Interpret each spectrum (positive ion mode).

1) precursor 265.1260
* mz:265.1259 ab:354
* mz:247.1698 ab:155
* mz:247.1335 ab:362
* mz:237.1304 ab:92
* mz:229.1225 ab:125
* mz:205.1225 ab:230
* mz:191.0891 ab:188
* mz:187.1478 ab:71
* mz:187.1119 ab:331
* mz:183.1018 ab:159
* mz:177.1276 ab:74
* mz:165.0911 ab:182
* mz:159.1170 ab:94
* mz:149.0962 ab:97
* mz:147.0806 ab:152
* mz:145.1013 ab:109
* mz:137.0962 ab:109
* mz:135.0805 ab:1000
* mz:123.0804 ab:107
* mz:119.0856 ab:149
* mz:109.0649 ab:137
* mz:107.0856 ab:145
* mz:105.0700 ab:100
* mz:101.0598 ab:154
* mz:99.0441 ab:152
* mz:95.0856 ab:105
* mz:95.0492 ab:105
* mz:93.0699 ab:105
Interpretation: Best ion formula, uncertain: C15H21O2S+. Estimated probability 0.73. RT = 9.3 min.
Annotated peaks: 265.1259: precursor | 237.1304: C14H21OS+ (CO lost) | 229.1225: C15H17O2+ (H4S lost) | 205.1225: C13H17O2+ (C2H4S lost) | 191.0891: C12H15S+ (C3H6O2 lost) | 187.1478: C14H19+ (CH2O2S lost) | 187.1119: C13H15O+ (C2H6OS lost) | 177.1276: C12H17O+ (C3H4OS lost) | 165.0911: C10H13O2+ (C5H8S lost) | 159.1170: C12H15+ (C3H6O2S lost) | 149.0962: C10H13O+ (C5H8OS lost) | 147.0806: C10H11O+ (C5H10OS lost) | 145.1013: C11H13+ (C4H8O2S lost) | 137.0962: C9H13O+ (C6H8OS lost) | 135.0805: C9H11O+ (C6H10OS lost) | 123.0804: C8H11O+ (C7H10OS lost) | 119.0856: C9H11+ (C6H10O2S lost) | 109.0649: C7H9O+ (C8H12OS lost) | 107.0856: C8H11+ (C7H10O2S lost) | 105.0700: C8H9+ (C7H12O2S lost) | 101.0598: C5H9O2+ (C10H12S lost) | 99.0441: C5H7O2+ (C10H14S lost) | 95.0856: C7H11+ (C8H10O2S lost) | 95.0492: C6H7O+ (C9H14OS lost) | 93.0699: C7H9+ (C8H12O2S lost)

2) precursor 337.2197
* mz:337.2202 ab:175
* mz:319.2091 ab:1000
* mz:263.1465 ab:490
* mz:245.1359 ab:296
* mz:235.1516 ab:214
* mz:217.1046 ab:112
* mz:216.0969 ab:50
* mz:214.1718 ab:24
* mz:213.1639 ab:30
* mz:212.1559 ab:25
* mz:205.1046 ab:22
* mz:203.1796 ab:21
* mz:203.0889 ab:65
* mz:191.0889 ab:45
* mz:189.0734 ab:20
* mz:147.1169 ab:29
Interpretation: Losses from the precursor: H2O to 319.2091. Ranked ion formulas (unconfirmed): C20H33O2S+ (67% of fragment height). If C20H33O2S+: fragment formulas: 319.2091 C20H31OS+, 263.1465 C16H23OS+, 235.1516 C15H23S+, 191.0889 C12H15S+. RT = 9.1 min

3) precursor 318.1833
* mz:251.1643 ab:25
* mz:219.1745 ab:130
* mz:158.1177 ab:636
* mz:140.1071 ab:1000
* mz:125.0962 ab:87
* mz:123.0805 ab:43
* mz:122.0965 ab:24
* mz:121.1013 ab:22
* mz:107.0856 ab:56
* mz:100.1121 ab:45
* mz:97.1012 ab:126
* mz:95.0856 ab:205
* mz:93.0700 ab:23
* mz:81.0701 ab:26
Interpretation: By mass alone: 158.1177 C8H16NO2+, 140.1071 C8H14NO+, 125.0962 C8H13O+, 107.0856 C8H11+, 97.1012 C7H13+, 95.0856 C7H11+. RT = 9.1 min

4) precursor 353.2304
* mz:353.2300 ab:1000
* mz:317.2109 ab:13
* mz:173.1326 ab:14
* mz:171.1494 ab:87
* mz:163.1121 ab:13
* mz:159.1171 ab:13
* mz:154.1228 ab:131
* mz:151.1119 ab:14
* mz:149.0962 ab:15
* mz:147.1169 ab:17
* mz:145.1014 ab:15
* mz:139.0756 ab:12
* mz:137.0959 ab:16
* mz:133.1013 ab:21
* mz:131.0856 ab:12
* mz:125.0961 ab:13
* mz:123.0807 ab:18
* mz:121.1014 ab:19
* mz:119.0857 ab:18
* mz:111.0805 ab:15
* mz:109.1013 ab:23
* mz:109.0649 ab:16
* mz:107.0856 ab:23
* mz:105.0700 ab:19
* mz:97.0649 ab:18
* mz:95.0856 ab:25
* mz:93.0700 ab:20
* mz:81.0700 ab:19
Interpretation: C18H34NaO5+; most likely C18H34O5 as [M+Na]+. No structure assigned. This scan alone may not settle the call. Estimated probability 0.70. RT = 9.2 min.
Annotated peaks: 353.2300: precursor | 173.1326: C13H17+ (C5H17NaO5 lost) | 163.1121: C11H15O+ (C7H19NaO4 lost) | 159.1171: C12H15+ (C6H19NaO5 lost) | 151.1119: C10H15O+ | 149.0962: C10H13O+ | 147.1169: C11H15+ | 145.1014: C11H13+ | 139.0756: C8H11O2+ | 137.0959: C9H13O+ | 133.1013: C10H13+ | 131.0856: C10H11+ | 125.0961: C8H13O+ | 123.0807: C8H11O+ | 119.0857: C9H11+ | 111.0805: C7H11O+ | 109.1013: C8H13+ | 109.0649: C7H9O+ | 107.0856: C8H11+ | 105.0700: C8H9+ | 97.0649: C6H9O+ | 95.0856: C7H11+ | 93.0700: C7H9+ | 81.0700: C6H9+

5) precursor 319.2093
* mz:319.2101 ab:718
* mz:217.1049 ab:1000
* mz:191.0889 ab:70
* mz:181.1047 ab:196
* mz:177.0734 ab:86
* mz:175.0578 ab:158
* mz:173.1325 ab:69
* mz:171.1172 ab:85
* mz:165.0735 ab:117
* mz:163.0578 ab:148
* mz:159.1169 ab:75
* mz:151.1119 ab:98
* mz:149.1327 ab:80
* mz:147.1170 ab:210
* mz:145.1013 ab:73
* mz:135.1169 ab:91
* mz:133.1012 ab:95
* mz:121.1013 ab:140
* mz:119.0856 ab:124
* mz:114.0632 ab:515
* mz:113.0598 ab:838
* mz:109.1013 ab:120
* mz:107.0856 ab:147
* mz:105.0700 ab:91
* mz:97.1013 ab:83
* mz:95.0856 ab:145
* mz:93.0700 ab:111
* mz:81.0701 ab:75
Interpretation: By mass alone: 173.1325 C13H17+, 171.1172 C13H15+, 159.1169 C12H15+, 151.1119 C10H15O+, 149.1327 C11H17+, 147.1170 C11H15+, 145.1013 C11H13+, 135.1169 C10H15+, 133.1012 C10H13+, 119.0856 C9H11+, 113.0598 C6H9O2+, 109.1013 C8H13+, 107.0856 C8H11+, 105.0700 C8H9+, 97.1013 C7H13+, 95.0856 C7H11+, 93.0700 C7H9+, 81.0701 C6H9+. RT = 9.3 min

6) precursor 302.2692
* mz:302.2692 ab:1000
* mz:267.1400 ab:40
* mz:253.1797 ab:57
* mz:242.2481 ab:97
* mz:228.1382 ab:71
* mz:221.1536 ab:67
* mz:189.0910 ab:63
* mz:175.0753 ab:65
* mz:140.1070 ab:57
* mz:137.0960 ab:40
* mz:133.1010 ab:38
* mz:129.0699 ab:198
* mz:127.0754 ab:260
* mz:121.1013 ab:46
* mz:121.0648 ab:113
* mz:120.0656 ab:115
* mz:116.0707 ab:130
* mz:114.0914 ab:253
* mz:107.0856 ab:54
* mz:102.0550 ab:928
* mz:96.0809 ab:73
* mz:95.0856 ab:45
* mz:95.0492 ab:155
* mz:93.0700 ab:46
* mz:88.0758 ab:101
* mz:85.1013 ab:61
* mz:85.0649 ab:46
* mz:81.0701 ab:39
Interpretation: Likely CCCCCCCCCCCCCNC(C(=O)O)C(C)O or a close isomer (C17H35NO3, [M+H]+). Estimated probability 0.74. RT = 9.1 min.
Annotated peaks: 302.2692: precursor | 242.2481: C15H32NO+ (C2H4O2 lost) | 140.1070: C8H14NO+ (C9H22O2 lost) | 137.0960: C9H13O+ (C8H23NO2 lost) | 133.1010: C10H13+ (C7H23NO3 lost) | 127.0754: C7H11O2+ (C10H25NO lost) | 121.0648: C8H9O+ (C9H27NO2 lost) | 120.0656: C4H10NO3+ (C13H26 lost) | 116.0707: C5H10NO2+ (C12H26O lost) | 114.0914: C6H12NO+ (C11H24O2 lost) | 107.0856: C8H11+ (C9H25NO3 lost) | 102.0550: C4H8NO2+ | 96.0809: C6H10N+ | 95.0856: C7H11+ | 95.0492: C6H7O+ | 93.0700: C7H9+ | 88.0758: C4H10NO+ | 85.1013: C6H13+ | 85.0649: C5H9O+ | 81.0701: C6H9+
Possible structures for C17H35NO3 [M+H]+ (probability): CCCCCCCCCCCCCNC(C(=O)O)C(C)O (0.21) | other (0.79)

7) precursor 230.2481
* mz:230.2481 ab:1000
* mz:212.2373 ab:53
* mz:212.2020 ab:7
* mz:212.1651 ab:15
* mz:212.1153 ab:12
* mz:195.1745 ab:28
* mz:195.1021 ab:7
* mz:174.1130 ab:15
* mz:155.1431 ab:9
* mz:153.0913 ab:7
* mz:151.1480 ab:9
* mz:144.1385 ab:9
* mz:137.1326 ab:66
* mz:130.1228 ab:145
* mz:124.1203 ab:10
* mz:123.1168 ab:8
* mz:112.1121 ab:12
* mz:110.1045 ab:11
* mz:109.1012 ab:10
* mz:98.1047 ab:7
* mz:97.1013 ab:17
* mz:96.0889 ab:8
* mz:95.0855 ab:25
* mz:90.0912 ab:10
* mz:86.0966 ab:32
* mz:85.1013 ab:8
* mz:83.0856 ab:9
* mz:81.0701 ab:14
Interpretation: C14H32NO+; most likely C14H31NO as [M+H]+. No structure assigned. Estimated probability 0.73. RT = 9.2 min.
Annotated peaks: 230.2481: precursor | 212.2373: C14H30N+ (H2O lost) | 144.1385: C8H18NO+ (C6H14 lost) | 130.1228: C7H16NO+ (C7H16 lost) | 123.1168: C9H15+ (C5H17NO lost) | 112.1121: C7H14N+ (C7H18O lost) | 109.1012: C8H13+ (C6H19NO lost) | 97.1013: C7H13+ (C7H19NO lost) | 95.0855: C7H11+ (C7H21NO lost) | 90.0912: C4H12NO+ (C10H20 lost) | 86.0966: C5H12N+ (C9H20O lost) | 85.1013: C6H13+ (C8H19NO lost) | 83.0856: C6H11+ (C8H21NO lost) | 81.0701: C6H9+ (C8H23NO lost)

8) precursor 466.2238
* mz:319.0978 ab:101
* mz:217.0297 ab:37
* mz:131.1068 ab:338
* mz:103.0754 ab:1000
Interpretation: By mass alone: 131.1068 C7H15O2+, 103.0754 C5H11O2+. RT = 8.8 min

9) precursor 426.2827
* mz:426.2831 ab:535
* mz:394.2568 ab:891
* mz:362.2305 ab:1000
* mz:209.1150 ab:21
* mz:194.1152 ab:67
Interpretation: Best ion formula, uncertain: C21H41NNaO6+. Estimated probability 0.55. RT = 8.9 min.
Annotated peaks: 426.2831: precursor | 394.2568: C20H37NNaO5+ (CH4O lost) | 194.1152: C9H17NNaO2+

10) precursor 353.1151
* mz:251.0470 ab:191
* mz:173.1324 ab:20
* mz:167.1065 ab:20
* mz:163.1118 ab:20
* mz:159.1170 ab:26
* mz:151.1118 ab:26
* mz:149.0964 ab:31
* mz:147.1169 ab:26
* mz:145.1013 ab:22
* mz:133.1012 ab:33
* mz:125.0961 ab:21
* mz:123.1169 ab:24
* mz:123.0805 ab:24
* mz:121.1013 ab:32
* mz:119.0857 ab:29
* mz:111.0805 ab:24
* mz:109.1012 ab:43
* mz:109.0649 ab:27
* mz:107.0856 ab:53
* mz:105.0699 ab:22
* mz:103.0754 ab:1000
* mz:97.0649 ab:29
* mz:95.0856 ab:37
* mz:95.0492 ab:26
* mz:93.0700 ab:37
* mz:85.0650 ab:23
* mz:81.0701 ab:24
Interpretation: Best ion formula, uncertain: C17H22O6P+. Class: Organic phosphoric acids and derivatives. This scan alone may not settle the call. Estimated probability 0.72. RT = 9.3 min.
Annotated peaks: 251.0470: C12H12O4P+ (C5H10O2 lost) | 109.1012: C8H13+ | 107.0856: C8H11+ | 103.0754: C5H11O2+
Possible structures for C17H21O6P [M+H]+ (probability): COCCOCCOP(=O)(Oc1ccccc1)Oc1ccccc1 (in silico) (0.12) | other (0.88)

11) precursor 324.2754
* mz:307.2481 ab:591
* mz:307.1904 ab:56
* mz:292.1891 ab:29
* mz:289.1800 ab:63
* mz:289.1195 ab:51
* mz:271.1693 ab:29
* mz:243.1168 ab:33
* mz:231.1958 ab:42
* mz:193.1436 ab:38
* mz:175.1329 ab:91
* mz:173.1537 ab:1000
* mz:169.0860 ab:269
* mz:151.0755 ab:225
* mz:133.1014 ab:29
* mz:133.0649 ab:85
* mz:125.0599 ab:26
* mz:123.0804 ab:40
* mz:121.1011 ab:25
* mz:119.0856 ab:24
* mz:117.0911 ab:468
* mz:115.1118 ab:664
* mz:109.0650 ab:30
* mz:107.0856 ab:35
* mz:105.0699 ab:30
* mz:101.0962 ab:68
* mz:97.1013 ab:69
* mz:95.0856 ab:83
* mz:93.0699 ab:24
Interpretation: Losses from the precursor: NH3 to 307.2481. By mass alone: 117.0911 C6H13O2+, 115.1118 C7H15O+, 101.0962 C6H13O+, 97.1013 C7H13+, 95.0856 C7H11+. RT = 9.2 min

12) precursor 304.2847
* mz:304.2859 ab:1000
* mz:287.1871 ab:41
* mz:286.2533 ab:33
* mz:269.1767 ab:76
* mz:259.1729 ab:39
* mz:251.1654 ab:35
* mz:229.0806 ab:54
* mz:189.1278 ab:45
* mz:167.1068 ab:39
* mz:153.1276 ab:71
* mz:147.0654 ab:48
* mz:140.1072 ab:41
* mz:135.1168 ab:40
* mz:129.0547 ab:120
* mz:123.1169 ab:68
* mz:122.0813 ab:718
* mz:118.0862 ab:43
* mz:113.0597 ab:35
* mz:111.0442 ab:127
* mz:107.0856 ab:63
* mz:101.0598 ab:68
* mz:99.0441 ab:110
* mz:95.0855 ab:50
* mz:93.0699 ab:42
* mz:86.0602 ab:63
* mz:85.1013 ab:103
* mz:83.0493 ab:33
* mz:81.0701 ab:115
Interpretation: The ion is C17H38NO3+. This scan alone may not settle the call. Estimated probability 0.92. RT = 8.9 min.
Annotated peaks: 304.2859: precursor | 153.1276: C10H17O+ (C7H21NO2 lost) | 140.1072: C8H14NO+ (C9H24O2 lost) | 135.1168: C10H15+ (C7H23NO3 lost) | 123.1169: C9H15+ (C8H23NO3 lost) | 122.0813: C4H12NO3+ (C13H26 lost) | 118.0862: C5H12NO2+ (C12H26O lost) | 113.0597: C6H9O2+ (C11H29NO lost) | 107.0856: C8H11+ (C9H27NO3 lost) | 101.0598: C5H9O2+ | 99.0441: C5H7O2+ | 95.0855: C7H11+ | 93.0699: C7H9+ | 86.0602: C4H8NO+ | 85.1013: C6H13+ | 83.0493: C5H7O+ | 81.0701: C6H9+
Possible structures for C17H37NO3 [M+H]+ (probability): N,N-bis(2-hydroxyethyl)tridecan-1-amine oxide, CCCCCCCCCCCCC[N+]([O-])(CCO)CCO (0.20) | other (0.80)

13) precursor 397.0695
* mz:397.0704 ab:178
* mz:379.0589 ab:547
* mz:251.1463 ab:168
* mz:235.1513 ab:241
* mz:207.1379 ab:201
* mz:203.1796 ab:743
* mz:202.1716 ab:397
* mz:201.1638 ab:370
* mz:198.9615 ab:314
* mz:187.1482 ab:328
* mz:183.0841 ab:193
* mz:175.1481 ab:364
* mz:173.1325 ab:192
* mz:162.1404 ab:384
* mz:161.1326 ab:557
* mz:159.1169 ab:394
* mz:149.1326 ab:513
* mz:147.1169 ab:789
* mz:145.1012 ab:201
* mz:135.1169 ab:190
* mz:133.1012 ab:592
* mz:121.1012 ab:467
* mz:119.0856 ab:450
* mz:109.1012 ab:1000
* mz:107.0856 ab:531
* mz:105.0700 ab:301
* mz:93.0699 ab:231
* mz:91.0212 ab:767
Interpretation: Losses from the precursor: H2O to 379.0589. By mass alone: 173.1325 C13H17+, 161.1326 C12H17+, 159.1169 C12H15+, 149.1326 C11H17+, 147.1169 C11H15+, 145.1012 C11H13+, 135.1169 C10H15+, 133.1012 C10H13+, 119.0856 C9H11+, 109.1012 C8H13+, 107.0856 C8H11+, 105.0700 C8H9+, 93.0699 C7H9+. Ranked ion formulas (unconfirmed): C16H22BrN4OS+ (90% of fragment height). RT = 9.2 min

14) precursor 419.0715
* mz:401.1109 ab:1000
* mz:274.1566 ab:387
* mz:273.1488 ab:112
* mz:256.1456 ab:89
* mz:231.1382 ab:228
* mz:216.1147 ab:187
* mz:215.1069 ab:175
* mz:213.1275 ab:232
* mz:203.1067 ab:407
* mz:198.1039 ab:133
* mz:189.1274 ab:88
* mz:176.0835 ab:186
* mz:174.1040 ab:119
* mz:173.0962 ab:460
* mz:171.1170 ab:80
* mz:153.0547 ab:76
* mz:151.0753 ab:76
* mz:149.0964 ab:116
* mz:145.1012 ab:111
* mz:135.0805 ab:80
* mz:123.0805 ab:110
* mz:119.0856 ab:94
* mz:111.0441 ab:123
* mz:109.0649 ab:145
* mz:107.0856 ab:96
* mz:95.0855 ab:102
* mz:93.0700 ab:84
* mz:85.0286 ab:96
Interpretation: By mass alone: 171.1170 C13H15+, 153.0547 C8H9O3+, 151.0753 C9H11O2+, 149.0964 C10H13O+, 145.1012 C11H13+, 135.0805 C9H11O+, 123.0805 C8H11O+, 119.0856 C9H11+, 111.0441 C6H7O2+, 109.0649 C7H9O+, 107.0856 C8H11+, 95.0855 C7H11+, 93.0700 C7H9+, 85.0286 C4H5O2+. RT = 9.2 min

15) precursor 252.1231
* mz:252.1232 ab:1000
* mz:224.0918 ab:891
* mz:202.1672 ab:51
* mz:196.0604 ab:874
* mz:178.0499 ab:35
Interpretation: [M+H]+ of C13H17NO4, probably CCOC(=O)c1cc(C(=O)OCC)c(C)nc1C. Class: Pyridines and derivatives. Estimated probability 0.73. RT = 9.1 min.
Annotated peaks: 252.1232: precursor | 224.0918: C11H14NO4+ (C2H4 lost) | 196.0604: C9H10NO4+ (C4H8 lost)
Possible structures for C13H17NO4 [M+H]+ (probability): CCOC(=O)c1cc(C(=O)OCC)c(C)nc1C (0.73) | diethyl 2-ethylpyridine-3,5-dicarboxylate, CCOC(=O)c1cnc(CC)c(C(=O)OCC)c1 (0.08) | other (0.19)

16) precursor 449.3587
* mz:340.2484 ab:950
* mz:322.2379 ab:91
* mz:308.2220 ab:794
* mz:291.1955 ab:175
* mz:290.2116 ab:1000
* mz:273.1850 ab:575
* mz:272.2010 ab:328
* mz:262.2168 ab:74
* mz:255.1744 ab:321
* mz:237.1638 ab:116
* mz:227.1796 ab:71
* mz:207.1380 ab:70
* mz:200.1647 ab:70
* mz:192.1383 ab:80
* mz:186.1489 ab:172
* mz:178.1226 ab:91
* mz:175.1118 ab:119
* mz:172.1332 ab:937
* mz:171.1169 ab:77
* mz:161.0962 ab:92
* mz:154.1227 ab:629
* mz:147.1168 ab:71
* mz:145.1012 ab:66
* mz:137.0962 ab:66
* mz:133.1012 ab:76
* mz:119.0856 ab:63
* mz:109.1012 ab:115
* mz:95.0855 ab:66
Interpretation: By mass alone: 172.1332 C9H18NO2+, 171.1169 C13H15+, 154.1227 C9H16NO+, 147.1168 C11H15+, 145.1012 C11H13+, 137.0962 C9H13O+, 133.1012 C10H13+, 119.0856 C9H11+, 109.1012 C8H13+, 95.0855 C7H11+. RT = 8.9 min

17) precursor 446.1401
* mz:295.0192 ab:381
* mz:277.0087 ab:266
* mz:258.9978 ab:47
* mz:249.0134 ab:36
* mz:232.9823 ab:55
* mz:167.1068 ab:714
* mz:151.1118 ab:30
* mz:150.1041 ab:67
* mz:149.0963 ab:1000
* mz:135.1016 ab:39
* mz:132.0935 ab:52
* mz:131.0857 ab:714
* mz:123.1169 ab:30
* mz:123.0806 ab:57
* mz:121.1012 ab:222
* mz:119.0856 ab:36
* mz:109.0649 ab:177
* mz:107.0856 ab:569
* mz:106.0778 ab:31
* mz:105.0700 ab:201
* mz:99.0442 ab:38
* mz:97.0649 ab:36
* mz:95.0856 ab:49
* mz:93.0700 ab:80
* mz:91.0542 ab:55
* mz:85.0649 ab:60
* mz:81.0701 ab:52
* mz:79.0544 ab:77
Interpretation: By mass alone: 167.1068 C10H15O2+, 149.0963 C10H13O+, 131.0857 C10H11+, 123.0806 C8H11O+, 109.0649 C7H9O+, 107.0856 C8H11+, 105.0700 C8H9+, 93.0700 C7H9+, 91.0542 C7H7+, 85.0649 C5H9O+, 81.0701 C6H9+, 79.0544 C6H7+. RT = 9.1 min

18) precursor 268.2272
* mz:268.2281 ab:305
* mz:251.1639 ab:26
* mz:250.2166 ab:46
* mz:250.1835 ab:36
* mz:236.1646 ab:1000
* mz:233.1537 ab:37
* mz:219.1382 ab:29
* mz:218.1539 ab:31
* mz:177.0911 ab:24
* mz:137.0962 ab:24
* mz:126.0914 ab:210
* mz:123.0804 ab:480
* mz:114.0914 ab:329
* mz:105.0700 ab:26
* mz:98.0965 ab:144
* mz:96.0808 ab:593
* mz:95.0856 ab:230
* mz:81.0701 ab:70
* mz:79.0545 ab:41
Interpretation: The ion is C16H30NO2+. Estimated probability 0.99. RT = 9.0 min.
Annotated peaks: 268.2281: precursor | 250.2166: C16H28NO+ (H2O lost) | 126.0914: C7H12NO+ (C9H18O lost) | 123.0804: C8H11O+ (C8H19NO lost) | 114.0914: C6H12NO+ (C10H18O lost) | 98.0965: C6H12N+ (C10H18O2 lost) | 96.0808: C6H10N+ (C10H20O2 lost) | 95.0856: C7H11+ (C9H19NO2 lost) | 81.0701: C6H9+ (C10H21NO2 lost) | 79.0545: C6H7+ (C10H23NO2 lost)

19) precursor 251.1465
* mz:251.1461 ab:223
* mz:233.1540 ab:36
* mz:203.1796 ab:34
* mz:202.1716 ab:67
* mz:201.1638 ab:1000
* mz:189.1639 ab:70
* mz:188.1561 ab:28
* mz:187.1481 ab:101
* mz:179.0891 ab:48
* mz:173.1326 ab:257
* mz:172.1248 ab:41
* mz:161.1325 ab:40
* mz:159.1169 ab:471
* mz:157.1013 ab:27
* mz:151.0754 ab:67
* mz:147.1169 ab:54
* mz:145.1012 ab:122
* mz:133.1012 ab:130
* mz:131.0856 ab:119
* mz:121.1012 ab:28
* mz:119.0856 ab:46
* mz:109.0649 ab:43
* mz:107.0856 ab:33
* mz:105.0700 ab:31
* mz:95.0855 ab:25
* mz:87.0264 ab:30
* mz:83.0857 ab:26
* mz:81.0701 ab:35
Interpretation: Best ion formula, uncertain: C15H23OS+. Estimated probability 0.66. RT = 9.1 min.
Annotated peaks: 251.1461: precursor | 201.1638: C15H21+ (H2OS lost) | 189.1639: C14H21+ (CH2OS lost) | 187.1481: C14H19+ (CH4OS lost) | 179.0891: C11H15S+ (C4H8O lost) | 173.1326: C13H17+ (C2H6OS lost) | 161.1325: C12H17+ (C3H6OS lost) | 159.1169: C12H15+ (C3H8OS lost) | 147.1169: C11H15+ (C4H8OS lost) | 145.1012: C11H13+ (C4H10OS lost) | 133.1012: C10H13+ (C5H10OS lost) | 131.0856: C10H11+ (C5H12OS lost) | 119.0856: C9H11+ (C6H12OS lost) | 109.0649: C7H9O+ (C8H14S lost)

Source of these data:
Source given for the study: environmental samples
Mass spectrometer: Q Exactive
Study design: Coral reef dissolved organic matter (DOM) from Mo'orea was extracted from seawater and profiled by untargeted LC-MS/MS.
Method: Q Exactive LC-MS/MS, PPL extract
Setting: coral reef, Mo'orea
Material: seawater DOM (PPL extract)
Dataset: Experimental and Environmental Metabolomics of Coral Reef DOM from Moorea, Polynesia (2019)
